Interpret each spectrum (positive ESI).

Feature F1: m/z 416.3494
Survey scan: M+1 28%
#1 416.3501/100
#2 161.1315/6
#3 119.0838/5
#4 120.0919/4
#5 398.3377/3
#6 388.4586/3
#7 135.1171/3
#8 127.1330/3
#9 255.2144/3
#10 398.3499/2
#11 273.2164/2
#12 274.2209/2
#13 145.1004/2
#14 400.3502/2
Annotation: Ion formula C27H46NO2+; adduct and structure open. Possibly formed in the source. Retention 5.2 min. Collision energy 10.

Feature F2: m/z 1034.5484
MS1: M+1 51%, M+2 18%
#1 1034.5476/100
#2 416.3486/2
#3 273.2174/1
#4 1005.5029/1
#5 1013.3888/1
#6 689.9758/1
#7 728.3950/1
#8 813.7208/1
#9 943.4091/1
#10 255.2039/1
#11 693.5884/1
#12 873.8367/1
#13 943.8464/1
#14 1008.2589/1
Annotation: Likely Tomatine, CC1CCC2(NC1)OC1CC3C4CCC5CC(OC6OC(CO)C(OC7OC(CO)C(O)C(OC8OCC(O)C(O)C8O)C7OC7OC(CO)C(O)C(O)C7O)C(O)C6O)CCC5(C)C4CCC3(C)C1C2C or a close isomer (C50H83NO21, [M+H]+). Retention 5.2 min. Collision energy 10.

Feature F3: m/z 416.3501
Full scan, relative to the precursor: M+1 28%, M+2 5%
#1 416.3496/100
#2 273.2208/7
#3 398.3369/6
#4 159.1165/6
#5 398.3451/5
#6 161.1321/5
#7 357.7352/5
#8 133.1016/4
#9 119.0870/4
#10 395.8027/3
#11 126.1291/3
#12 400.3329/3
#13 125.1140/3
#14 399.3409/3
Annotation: Ion formula C27H46NO2+; adduct and structure open. Possibly formed in the source. Retention 5.2 min. Collision energy 10.

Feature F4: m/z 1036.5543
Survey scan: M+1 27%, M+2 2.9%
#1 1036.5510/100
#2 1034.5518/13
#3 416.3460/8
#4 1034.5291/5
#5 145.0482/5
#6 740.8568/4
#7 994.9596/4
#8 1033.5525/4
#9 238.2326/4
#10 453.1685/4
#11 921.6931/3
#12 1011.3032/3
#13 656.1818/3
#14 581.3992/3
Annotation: Best ion formula, uncertain: C50H84NO21+. The selected precursor is its M+2 isotope peak. Retention 5.2 min. Collision energy 10.

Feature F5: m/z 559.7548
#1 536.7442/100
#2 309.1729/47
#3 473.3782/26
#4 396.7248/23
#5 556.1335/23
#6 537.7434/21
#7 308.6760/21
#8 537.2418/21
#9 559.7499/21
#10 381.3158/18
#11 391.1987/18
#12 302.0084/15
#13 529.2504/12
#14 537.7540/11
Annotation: Reads as multiply charged ion. Another ion of the same compound would help confirm this. The spectrum may be mixed. Retention 5.2 min. Collision energy 10.

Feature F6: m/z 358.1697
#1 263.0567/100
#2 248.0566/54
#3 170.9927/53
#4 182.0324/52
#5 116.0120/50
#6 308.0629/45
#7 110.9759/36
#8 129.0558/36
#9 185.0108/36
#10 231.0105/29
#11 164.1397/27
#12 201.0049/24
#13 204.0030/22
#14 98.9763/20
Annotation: Reads as multiply charged ion. Another ion of the same compound would help confirm this. Retention 5.1 min. Collision energy 10.

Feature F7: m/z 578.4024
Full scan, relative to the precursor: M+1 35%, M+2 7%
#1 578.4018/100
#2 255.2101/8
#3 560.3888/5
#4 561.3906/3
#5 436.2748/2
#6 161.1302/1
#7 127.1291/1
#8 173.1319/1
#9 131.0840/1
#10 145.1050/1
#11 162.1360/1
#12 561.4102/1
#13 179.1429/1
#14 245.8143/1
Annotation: Tentatively CC1CCC2(NC1)OC1CC3C4CCC5CC(OC6OC(CO)C(O)C(O)C6O)CCC5(C)C4CCC3(C)C1C2C or a related isomer (C33H55NO7, [M+H]+). Likely class: Steroids and steroid derivatives. A better scan would help confirm this. Retention 5.2 min. Collision energy 10.
Peak assignments: m/z 578.4018 C33H56NO7+ (precursor); m/z 560.3888 C33H54NO6+ loss of H2O; m/z 255.2101 C19H27+; m/z 179.1429 C12H19O+; m/z 173.1319 C13H17+; m/z 131.0840 C10H11+
Possible structures for C33H55NO7 [M+H]+ (probability): CC1CCC2(NC1)OC1CC3C4CCC5CC(OC6OC(CO)C(O)C(O)C6O)CCC5(C)C4CCC3(C)C1C2C: 0.66; not listed: 0.34

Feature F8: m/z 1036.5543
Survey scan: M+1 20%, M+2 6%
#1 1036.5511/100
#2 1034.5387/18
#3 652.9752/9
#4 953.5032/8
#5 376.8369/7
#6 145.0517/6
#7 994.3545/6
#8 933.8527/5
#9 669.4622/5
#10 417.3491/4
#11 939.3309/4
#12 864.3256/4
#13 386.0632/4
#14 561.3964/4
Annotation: Best ion formula, uncertain: C50H84NO21+. The selected precursor is its M+2 isotope peak. Retention 5.1 min. Collision energy 10.

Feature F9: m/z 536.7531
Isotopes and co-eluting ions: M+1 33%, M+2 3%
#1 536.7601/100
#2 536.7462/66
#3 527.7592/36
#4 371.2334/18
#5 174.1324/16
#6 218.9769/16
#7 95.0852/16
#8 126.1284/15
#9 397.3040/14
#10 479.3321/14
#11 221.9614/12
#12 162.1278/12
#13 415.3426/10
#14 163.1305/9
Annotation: Not annotated. Retention 5.2 min. Collision energy 10.

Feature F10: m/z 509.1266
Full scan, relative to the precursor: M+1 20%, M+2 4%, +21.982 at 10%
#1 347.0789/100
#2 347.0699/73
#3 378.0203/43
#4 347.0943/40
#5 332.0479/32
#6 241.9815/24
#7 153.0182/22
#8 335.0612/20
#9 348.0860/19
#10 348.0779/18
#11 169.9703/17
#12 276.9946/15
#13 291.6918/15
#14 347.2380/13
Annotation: Best ion formula, uncertain: C23H25O13+. Retention 5.1 min. Collision energy 10.

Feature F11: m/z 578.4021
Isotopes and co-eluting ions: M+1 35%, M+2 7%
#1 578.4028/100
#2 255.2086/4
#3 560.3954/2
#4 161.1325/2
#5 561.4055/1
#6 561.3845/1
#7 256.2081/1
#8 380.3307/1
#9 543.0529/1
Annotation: Ion C33H56NO7+, likely [M+H]+ of C33H55NO7; structure open. Likely class: Steroids and steroid derivatives. Retention 5.1 min. Collision energy 10.
Peak assignments: m/z 578.4028 C33H56NO7+ (precursor); m/z 560.3954 C33H54NO6+ loss of H2O; m/z 380.3307 C27H42N+ loss of C6H14O7; m/z 255.2086 C19H27+; m/z 161.1325 C12H17+
Possible structures for C33H55NO7 [M+H]+ (probability): Capsicastrine, CC1CCC(C(C)C2C(O)CC3C4CC=C5CC(OC6OC(CO)C(O)C(O)C6O)CCC5(C)C4CCC32C)NC1: 0.09; CC1CCC2(NC1)OC1CC3C4CCC5CC(OC6OC(CO)C(O)C(O)C6O)CCC5(C)C4CCC3(C)C1C2C: 0.09; not listed: 0.82

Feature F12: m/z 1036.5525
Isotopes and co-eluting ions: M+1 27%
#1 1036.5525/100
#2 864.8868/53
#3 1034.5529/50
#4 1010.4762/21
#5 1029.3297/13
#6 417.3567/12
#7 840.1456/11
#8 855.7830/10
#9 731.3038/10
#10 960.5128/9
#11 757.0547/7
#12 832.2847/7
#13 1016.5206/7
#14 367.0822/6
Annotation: Best ion formula, uncertain: C50H84NO21+. The selected precursor is its M+2 isotope peak. Retention 5.2 min. Collision energy 10.

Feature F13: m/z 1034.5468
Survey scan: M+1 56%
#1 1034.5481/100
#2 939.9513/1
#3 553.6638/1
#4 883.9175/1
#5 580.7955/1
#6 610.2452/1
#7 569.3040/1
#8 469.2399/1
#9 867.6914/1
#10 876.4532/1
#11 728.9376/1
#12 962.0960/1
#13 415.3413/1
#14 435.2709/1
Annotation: Best ion formula, uncertain: C50H84NO21+. Retention 5.1 min. Collision energy 10.

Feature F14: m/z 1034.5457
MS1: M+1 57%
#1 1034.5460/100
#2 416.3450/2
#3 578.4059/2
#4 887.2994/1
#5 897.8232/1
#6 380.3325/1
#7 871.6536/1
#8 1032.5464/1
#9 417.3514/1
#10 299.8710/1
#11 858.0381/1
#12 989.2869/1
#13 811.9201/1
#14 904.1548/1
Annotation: Likely Tomatine, CC1CCC2(NC1)OC1CC3C4CCC5CC(OC6OC(CO)C(OC7OC(CO)C(O)C(OC8OCC(O)C(O)C8O)C7OC7OC(CO)C(O)C(O)C7O)C(O)C6O)CCC5(C)C4CCC3(C)C1C2C or a close isomer (C50H83NO21, [M+H]+). Retention 5.2 min. Collision energy 10.

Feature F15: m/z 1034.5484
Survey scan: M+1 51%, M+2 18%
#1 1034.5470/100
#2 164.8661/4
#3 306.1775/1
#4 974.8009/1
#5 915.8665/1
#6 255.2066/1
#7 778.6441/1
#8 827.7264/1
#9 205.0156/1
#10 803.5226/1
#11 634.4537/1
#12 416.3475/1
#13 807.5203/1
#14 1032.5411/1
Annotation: Best ion formula, uncertain: C50H84NO21+. Retention 5.2 min. Collision energy 10.

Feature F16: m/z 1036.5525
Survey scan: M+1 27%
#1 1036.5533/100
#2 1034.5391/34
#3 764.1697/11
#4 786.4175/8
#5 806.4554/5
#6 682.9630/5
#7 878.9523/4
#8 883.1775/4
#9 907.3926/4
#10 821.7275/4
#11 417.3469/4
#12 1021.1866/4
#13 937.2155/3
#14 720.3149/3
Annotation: Best ion formula, uncertain: C50H84NO21+. The selected precursor is its M+2 isotope peak. Retention 5.2 min. Collision energy 10.

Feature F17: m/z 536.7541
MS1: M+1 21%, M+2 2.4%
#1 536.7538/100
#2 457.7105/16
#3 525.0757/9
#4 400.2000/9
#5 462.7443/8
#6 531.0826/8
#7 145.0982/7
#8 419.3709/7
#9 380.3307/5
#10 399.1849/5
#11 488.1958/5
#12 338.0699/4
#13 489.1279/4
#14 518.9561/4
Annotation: Reads as multiply charged ion. Another ion of the same compound would help confirm this. Retention 5.1 min. Collision energy 10.

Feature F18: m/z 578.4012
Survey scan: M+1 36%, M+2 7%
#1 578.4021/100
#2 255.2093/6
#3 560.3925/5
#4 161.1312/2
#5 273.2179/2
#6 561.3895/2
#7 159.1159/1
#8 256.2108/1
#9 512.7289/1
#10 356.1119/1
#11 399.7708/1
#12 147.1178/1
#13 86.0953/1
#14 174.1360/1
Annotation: Best ion formula, uncertain: C33H56NO7+. Retention 5.2 min. Collision energy 10.
Peak assignments: m/z 578.4021 C33H56NO7+ (precursor); m/z 560.3925 C33H54NO6+ loss of H2O; m/z 255.2093 C19H27+; m/z 161.1312 C12H17+; m/z 159.1159 C12H15+; m/z 86.0953 C5H12N+
Possible structures for C33H55NO7 [M+H]+ (probability): Capsicastrine, CC1CCC(C(C)C2C(O)CC3C4CC=C5CC(OC6OC(CO)C(O)C(O)C6O)CCC5(C)C4CCC32C)NC1: 0.29; CC1CCC2(NC1)OC1CC3C4CCC5CC(OC6OC(CO)C(O)C(O)C6O)CCC5(C)C4CCC3(C)C1C2C: 0.12; not listed: 0.59

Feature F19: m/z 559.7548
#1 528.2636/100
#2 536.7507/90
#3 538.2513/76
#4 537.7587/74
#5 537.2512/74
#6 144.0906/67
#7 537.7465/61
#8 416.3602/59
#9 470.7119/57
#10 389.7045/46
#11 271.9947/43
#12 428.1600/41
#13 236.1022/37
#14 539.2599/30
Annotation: Reads as multiply charged ion. Another ion of the same compound would help confirm this. The spectrum may be mixed. Retention 5.2 min. Collision energy 10.

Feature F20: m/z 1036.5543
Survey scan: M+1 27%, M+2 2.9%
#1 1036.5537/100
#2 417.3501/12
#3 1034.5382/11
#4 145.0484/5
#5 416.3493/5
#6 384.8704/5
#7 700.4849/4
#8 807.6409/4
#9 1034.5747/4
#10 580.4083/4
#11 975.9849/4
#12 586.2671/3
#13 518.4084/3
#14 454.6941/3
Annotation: Likely Tomatine, CC1CCC2(NC1)OC1CC3C4CCC5CC(OC6OC(CO)C(OC7OC(CO)C(O)C(OC8OCC(O)C(O)C8O)C7OC7OC(CO)C(O)C(O)C7O)C(O)C6O)CCC5(C)C4CCC3(C)C1C2C or a close isomer (C50H83NO21, [M+H]+). The selected precursor is its M+2 isotope peak. Retention 5.2 min. Collision energy 10.

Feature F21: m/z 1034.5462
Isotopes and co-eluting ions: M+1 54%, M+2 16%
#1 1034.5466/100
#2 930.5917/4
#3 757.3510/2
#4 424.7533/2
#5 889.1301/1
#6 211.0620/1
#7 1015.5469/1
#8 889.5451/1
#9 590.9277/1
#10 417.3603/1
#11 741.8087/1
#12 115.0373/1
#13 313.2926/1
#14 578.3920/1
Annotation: Best ion formula, uncertain: C50H84NO21+. Retention 5.2 min. Collision energy 10.

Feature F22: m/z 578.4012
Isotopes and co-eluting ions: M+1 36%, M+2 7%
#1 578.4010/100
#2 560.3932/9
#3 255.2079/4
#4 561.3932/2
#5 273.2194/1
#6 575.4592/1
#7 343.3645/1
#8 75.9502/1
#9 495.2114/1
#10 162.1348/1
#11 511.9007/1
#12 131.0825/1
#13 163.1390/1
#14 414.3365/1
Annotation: Best ion formula, uncertain: C33H56NO7+. A better scan would help confirm this. Retention 5.2 min. Collision energy 10.
Peak assignments: m/z 578.4010 C33H56NO7+ (precursor); m/z 560.3932 C33H54NO6+ loss of H2O; m/z 414.3365 C27H44NO2+ loss of C6H12O5; m/z 273.2194 C19H29O+
Possible structures (probability): Capsicastrine, CC1CCC(C(C)C2C(O)CC3C4CC=C5CC(OC6OC(CO)C(O)C(O)C6O)CCC5(C)C4CCC32C)NC1 as [M+H]+: 0.11; CC1CCC2(NC1)OC1CC3C4CCC5CC(OC6OC(CO)C(O)C(O)C6O)CCC5(C)C4CCC3(C)C1C2C as [M+H]+: 0.08; Jurubin, CC(CCC1(O)OC2CC3C4CCC5CC(N)CCC5(C)C4CCC3(C)C2C1C)COC1OC(CO)C(O)C(O)C1O as [M+H-H2O]+: 0.04; not listed: 0.77

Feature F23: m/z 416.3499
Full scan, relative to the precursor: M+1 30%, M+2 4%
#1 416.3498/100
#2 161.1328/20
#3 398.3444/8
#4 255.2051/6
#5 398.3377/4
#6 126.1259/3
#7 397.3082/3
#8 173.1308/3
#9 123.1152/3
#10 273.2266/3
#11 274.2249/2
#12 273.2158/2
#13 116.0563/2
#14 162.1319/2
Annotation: Ion formula C27H46NO2+; adduct and structure open. Possibly formed in the source. Retention 5.1 min. Collision energy 10.

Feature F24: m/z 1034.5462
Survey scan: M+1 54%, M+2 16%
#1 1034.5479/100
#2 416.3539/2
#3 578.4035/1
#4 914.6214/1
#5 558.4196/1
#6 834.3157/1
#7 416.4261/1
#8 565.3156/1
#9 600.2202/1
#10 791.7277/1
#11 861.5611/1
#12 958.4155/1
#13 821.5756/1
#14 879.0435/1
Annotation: Best ion formula, uncertain: C50H84NO21+. Retention 5.2 min. Collision energy 10.

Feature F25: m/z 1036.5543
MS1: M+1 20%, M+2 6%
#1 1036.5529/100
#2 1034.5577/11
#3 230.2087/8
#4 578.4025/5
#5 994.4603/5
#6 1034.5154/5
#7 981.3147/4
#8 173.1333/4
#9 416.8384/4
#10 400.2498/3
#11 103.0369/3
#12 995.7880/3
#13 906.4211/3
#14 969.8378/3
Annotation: Best ion formula, uncertain: C50H84NO21+. The selected precursor is its M+2 isotope peak. Retention 5.1 min. Collision energy 10.

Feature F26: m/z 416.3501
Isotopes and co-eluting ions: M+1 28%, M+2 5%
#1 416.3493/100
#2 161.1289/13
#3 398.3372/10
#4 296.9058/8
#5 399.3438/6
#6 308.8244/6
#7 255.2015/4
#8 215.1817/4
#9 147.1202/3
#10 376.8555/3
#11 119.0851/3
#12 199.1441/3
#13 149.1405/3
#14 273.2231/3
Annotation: Best ion formula, uncertain: C27H46NO2+. Possibly formed in the source. Retention 5.2 min. Collision energy 10.

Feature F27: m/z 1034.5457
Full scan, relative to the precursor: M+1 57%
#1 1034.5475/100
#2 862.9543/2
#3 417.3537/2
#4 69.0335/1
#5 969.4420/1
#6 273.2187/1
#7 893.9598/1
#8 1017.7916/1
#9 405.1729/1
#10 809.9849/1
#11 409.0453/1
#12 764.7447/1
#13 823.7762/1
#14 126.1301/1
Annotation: Best ion formula, uncertain: C50H84NO21+. Retention 5.2 min. Collision energy 10.

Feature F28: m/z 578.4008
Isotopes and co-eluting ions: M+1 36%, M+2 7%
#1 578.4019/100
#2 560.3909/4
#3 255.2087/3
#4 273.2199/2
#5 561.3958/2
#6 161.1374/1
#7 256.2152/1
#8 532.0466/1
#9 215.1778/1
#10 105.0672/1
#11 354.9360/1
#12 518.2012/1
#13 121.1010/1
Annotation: Best ion formula, uncertain: C33H56NO7+. A better scan would help confirm this. Retention 5.2 min. Collision energy 10.
Peak assignments: m/z 578.4019 C33H56NO7+ (precursor); m/z 560.3909 C33H54NO6+ loss of H2O; m/z 273.2199 C19H29O+; m/z 255.2087 C19H27+; m/z 215.1778 C16H23+; m/z 121.1010 C9H13+
Possible structures (probability): Capsicastrine, CC1CCC(C(C)C2C(O)CC3C4CC=C5CC(OC6OC(CO)C(O)C(O)C6O)CCC5(C)C4CCC32C)NC1 as [M+H]+: 0.11; CC1CCC2(NC1)OC1CC3C4CCC5CC(OC6OC(CO)C(O)C(O)C6O)CCC5(C)C4CCC3(C)C1C2C as [M+H]+: 0.08; Jurubin, CC(CCC1(O)OC2CC3C4CCC5CC(N)CCC5(C)C4CCC3(C)C2C1C)COC1OC(CO)C(O)C(O)C1O as [M+H-H2O]+: 0.04; not listed: 0.77

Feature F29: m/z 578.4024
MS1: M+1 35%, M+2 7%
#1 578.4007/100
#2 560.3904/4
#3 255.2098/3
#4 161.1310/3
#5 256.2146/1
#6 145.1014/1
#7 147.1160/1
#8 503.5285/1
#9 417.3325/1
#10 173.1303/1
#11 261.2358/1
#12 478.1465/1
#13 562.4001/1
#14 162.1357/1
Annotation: Tentatively CC1CCC2(NC1)OC1CC3C4CCC5CC(OC6OC(CO)C(O)C(O)C6O)CCC5(C)C4CCC3(C)C1C2C or a related isomer (C33H55NO7, [M+H]+). Likely class: Steroids and steroid derivatives. Retention 5.2 min. Collision energy 10.
Peak assignments: m/z 578.4007 C33H56NO7+ (precursor); m/z 560.3904 C33H54NO6+ loss of H2O; m/z 417.3325 C27H45O3+ loss of C6H11NO4; m/z 255.2098 C19H27+; m/z 161.1310 C12H17+; m/z 147.1160 C11H15+; m/z 145.1014 C11H13+
Possible structures for C33H55NO7 [M+H]+ (probability): CC1CCC2(NC1)OC1CC3C4CCC5CC(OC6OC(CO)C(O)C(O)C6O)CCC5(C)C4CCC3(C)C1C2C: 0.66; not listed: 0.34

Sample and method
Acquired on: Waters SYNAPT G2-S
